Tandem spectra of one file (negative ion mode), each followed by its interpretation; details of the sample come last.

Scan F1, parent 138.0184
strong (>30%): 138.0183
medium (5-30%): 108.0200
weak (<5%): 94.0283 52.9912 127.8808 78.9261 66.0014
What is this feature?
Reads as inorganic or metal-containing ion. This scan alone may not settle the call. Retention time: 8.6 min. Collision energy 21.5.

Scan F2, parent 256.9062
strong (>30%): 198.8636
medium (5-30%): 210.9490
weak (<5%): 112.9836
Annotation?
Reads as inorganic or metal-containing ion. Retention time: 8.6 min. Collision energy 21.5.

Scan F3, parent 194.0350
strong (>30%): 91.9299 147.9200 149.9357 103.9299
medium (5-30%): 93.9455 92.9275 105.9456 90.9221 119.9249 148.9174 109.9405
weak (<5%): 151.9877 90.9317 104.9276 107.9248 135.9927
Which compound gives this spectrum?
Reads as inorganic or metal-containing ion. The spectrum may be mixed. Retention time: 8.6 min. Collision energy 21.5.

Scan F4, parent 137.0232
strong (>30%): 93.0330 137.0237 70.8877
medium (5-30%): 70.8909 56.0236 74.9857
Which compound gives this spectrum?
Reads as inorganic or metal-containing ion. This scan alone may not settle the call. The spectrum may be mixed. Retention time: 8.6 min. Collision energy 21.5.

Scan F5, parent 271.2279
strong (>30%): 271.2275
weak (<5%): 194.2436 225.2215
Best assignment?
Ion formula probably C16H31O3-. This scan alone may not settle the call. Retention time: 8.6 min. Collision energy 21.5.

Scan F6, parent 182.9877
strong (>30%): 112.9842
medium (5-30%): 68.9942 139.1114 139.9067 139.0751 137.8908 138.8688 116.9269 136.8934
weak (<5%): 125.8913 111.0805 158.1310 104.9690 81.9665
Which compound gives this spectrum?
Reads as inorganic or metal-containing ion. Retention time: 8.6 min. Collision energy 21.5.

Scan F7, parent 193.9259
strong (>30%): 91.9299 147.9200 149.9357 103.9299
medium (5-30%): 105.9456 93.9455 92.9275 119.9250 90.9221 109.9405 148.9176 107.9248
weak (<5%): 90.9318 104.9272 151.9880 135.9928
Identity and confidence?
Reads as inorganic or metal-containing ion. Retention time: 8.6 min. Collision energy 21.5.

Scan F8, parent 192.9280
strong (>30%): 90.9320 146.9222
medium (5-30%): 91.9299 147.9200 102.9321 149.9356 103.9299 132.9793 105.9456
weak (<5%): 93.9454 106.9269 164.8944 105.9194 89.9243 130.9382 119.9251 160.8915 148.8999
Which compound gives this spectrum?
Reads as inorganic or metal-containing ion. Retention time: 8.7 min. Collision energy 21.5.

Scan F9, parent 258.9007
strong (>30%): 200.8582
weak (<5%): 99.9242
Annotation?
Reads as inorganic or metal-containing ion. This scan alone may not settle the call. Retention time: 8.7 min. Collision energy 21.5.

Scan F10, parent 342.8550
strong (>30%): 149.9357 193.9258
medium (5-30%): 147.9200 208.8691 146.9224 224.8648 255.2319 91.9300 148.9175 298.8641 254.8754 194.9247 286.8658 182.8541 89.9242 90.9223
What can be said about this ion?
Reads as inorganic or metal-containing ion. Retention time: 8.7 min. Collision energy 21.5.

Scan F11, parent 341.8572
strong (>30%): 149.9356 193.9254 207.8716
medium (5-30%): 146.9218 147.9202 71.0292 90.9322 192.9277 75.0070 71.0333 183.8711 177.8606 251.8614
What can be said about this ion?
Reads as inorganic or metal-containing ion. Retention time: 8.7 min. Collision energy 21.5.

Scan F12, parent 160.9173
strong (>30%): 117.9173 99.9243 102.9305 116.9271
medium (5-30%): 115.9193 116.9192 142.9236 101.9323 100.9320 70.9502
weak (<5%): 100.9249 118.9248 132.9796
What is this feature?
Reads as inorganic or metal-containing ion. The spectrum may be mixed. Retention time: 8.7 min. Collision energy 21.5.

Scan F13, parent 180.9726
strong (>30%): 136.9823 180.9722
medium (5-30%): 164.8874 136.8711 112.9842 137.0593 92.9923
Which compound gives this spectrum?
Reads as inorganic or metal-containing ion. Retention time: 8.7 min. Collision energy 21.5.

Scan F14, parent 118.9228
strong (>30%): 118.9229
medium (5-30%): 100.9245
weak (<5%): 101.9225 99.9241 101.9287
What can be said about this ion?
Reads as inorganic or metal-containing ion. Retention time: 8.7 min. Collision energy 21.5.

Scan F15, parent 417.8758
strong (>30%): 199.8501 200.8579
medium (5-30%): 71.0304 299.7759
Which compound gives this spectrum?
Reads as inorganic or metal-containing ion. Retention time: 8.7 min. Collision energy 21.5.

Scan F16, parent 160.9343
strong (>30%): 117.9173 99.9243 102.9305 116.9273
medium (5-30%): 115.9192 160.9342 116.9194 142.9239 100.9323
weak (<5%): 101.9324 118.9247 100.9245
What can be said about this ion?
Reads as inorganic or metal-containing ion. The spectrum may be mixed. Retention time: 8.7 min. Collision energy 21.5.

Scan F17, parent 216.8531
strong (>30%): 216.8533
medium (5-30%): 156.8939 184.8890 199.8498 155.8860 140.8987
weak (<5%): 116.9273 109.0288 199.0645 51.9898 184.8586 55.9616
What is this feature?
Reads as inorganic or metal-containing ion. Retention time: 8.7 min. Collision energy 21.5.

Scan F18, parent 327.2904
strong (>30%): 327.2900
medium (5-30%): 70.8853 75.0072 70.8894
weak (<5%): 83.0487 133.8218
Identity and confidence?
Ion formula probably C20H39O3-. Retention time: 8.7 min. Collision energy 21.5.

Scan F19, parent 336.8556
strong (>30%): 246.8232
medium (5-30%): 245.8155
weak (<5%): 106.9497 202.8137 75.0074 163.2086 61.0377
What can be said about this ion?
Reads as inorganic or metal-containing ion. Retention time: 8.7 min. Collision energy 21.5.

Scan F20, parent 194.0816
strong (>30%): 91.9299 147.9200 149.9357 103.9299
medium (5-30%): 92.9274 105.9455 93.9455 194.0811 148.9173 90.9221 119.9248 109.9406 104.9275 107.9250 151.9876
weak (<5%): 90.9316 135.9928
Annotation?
Reads as inorganic or metal-containing ion. The spectrum may be mixed. Retention time: 8.7 min. Collision energy 21.5.

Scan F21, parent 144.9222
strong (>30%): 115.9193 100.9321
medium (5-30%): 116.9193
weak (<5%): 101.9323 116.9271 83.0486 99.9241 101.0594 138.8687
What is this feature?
Reads as inorganic or metal-containing ion. Retention time: 8.7 min. Collision energy 21.5.

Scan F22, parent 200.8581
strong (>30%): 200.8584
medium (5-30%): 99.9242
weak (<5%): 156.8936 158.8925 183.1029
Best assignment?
Reads as inorganic or metal-containing ion. This scan alone may not settle the call. Retention time: 8.7 min. Collision energy 21.5.

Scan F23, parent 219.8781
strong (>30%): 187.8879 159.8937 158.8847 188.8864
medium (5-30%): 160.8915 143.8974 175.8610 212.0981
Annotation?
Reads as inorganic or metal-containing ion. Retention time: 8.7 min. Collision energy 21.5.

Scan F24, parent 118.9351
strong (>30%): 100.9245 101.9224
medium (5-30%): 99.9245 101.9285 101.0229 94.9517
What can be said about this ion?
Reads as inorganic or metal-containing ion. This scan alone may not settle the call. The spectrum may be mixed. Retention time: 8.7 min. Collision energy 21.5.

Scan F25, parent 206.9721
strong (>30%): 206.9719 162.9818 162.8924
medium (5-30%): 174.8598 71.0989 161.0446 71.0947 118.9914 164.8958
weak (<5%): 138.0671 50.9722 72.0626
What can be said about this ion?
Reads as inorganic or metal-containing ion. The spectrum may be mixed. Retention time: 8.7 min. Collision energy 21.5.

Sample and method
Organism or sample type: Solanum lycopersicum
Mass spectrometer: Thermo Q Exactive Plus Orbitrap
Strain: Moneymaker
Method: C30 reversed phase, negative mode
Treatment: hypoxia (48 h waterlogging)
Material: roots
Extract: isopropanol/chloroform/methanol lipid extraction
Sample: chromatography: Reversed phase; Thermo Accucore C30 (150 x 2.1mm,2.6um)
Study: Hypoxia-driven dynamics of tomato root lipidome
